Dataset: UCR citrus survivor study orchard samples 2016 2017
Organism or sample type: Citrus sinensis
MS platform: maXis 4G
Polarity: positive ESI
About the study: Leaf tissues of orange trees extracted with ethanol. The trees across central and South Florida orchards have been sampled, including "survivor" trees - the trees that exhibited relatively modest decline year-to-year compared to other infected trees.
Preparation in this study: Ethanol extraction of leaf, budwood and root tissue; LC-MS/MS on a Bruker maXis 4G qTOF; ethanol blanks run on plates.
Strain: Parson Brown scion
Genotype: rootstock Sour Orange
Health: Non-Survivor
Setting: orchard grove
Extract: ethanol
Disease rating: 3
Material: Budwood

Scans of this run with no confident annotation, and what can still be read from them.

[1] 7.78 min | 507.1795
251.0698 7 C16H11O3+
256.9463 7
259.0964 8 C15H15O4+
265.0840 53
269.0780 6
281.0789 18
441.1700 7
447.8536 4
457.2116 5
507.1770 100 C30H28NaO6+ (precursor)
Annotation?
Ion formula probably C30H28NaO6+. A better scan would help confirm this.

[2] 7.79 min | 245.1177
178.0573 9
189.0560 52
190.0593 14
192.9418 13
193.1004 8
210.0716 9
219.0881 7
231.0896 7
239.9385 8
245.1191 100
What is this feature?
Likely formula C15H16O3 ([M+H]+, ion C15H17O3+).

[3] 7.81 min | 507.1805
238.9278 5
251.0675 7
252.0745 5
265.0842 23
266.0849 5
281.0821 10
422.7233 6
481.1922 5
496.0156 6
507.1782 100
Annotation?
Ion formula probably C30H28NaO6+. A better scan would help confirm this.

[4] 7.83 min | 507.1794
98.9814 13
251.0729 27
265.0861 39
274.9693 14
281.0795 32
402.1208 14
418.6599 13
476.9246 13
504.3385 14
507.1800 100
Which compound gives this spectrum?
Ion formula probably C30H28NaO6+. A better scan would help confirm this. Some main peaks are unassigned, so the spectrum may be mixed.

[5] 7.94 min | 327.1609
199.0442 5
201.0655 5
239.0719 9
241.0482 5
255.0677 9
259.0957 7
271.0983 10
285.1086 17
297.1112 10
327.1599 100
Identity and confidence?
The ion is C20H23O4+. A better scan would help confirm this.

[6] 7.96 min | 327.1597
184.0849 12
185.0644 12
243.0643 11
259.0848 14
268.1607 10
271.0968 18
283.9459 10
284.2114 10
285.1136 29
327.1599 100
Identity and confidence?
Ion formula probably C20H23O4+.

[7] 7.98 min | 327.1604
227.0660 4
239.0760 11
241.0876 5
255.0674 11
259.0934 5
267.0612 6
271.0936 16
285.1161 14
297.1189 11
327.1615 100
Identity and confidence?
The ion is C20H23O4+. A better scan would help confirm this.

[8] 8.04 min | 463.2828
109.1062 6
171.0685 5
183.0423 11
229.0848 6
337.2743 100 C21H37O3+
338.2287 6
338.2451 6
338.2761 14
386.9020 6
414.9270 5
What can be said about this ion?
Likely CCCCCC=CCC=CCCCCCCCC(=O)OCC(O)COP(=O)(O)OCC or a close isomer (C23H43O7P, [M+H]+). Class: Glycerophospholipids.
Structure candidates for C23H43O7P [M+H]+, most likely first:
- CCCCCC=CCC=CCCCCCCCC(=O)OCC(O)COP(=O)(O)OCC: 72%
- none of these: 28%

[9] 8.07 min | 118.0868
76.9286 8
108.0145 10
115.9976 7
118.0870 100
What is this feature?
Ion formula probably C5H12NO2+. A better scan would help confirm this.

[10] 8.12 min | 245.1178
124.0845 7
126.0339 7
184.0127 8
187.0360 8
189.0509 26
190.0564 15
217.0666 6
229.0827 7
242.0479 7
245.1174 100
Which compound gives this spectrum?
The ion is C15H17O3+. A better scan would help confirm this.

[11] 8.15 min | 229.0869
159.0470 2
175.0374 12 C10H7O3+
176.0435 2
185.0592 2 C12H9O2+
187.0368 2
208.0674 2
211.0762 2 C14H11O2+
213.0550 7 C13H9O3+
214.0627 4
229.0868 100 C14H13O3+ (precursor)
Which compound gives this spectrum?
The ion is C14H13O3+. A better scan would help confirm this.
Structure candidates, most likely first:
- Marmesin, CC(C)(O)C1Cc2cc3ccc(=O)oc3cc2O1 as [M+H-H2O]+: 21%
- 2-prop-1-en-2-yl-2,3-dihydrofuro[2,3-g]chromen-6-one, C=C(C)C1Cc2cc3oc(=O)ccc3cc2O1 as [M+H]+: 10%
- angenomalin, C=C(C)C1Cc2c(ccc3ccc(=O)oc23)O1 as [M+H]+: 4%
- none of these: 65%

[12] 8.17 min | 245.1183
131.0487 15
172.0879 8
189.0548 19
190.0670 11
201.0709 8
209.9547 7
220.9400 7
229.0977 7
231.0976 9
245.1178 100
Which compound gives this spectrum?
Likely formula C15H16O3 ([M+H]+, ion C15H17O3+).

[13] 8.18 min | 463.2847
98.9842 13 H4O4P+
109.1000 13 C8H13+
127.0146 17 C2H8O4P+
155.0123 29
183.0437 57 C12H7O2+
337.2762 100 C21H37O3+
338.2791 11
418.0516 11
433.1952 12
445.2615 21
What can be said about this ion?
Tentatively CCCCCC=CCC=CCCCCCCCC(=O)OCC(O)COP(=O)(O)OCC or a related isomer (C23H43O7P, [M+H]+). A better scan would help confirm this.
Structure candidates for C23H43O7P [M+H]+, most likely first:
- CCCCCC=CCC=CCCCCCCCC(=O)OCC(O)COP(=O)(O)OCC: 68%
- none of these: 32%

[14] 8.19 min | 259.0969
189.0538 6 C11H9O3+
201.0582 4
205.0483 7 C11H9O4+
217.0518 5
227.0734 5
229.0493 14 C13H9O4+
243.0680 3
244.0730 5
252.9507 4
259.0968 100 C15H15O4+ (precursor)
What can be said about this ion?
The ion is C15H15O4+. A better scan would help confirm this.

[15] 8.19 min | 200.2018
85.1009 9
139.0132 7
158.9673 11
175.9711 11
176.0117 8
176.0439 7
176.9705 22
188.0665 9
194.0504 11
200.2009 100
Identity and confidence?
Ion formula probably C12H26NO+. A better scan would help confirm this.
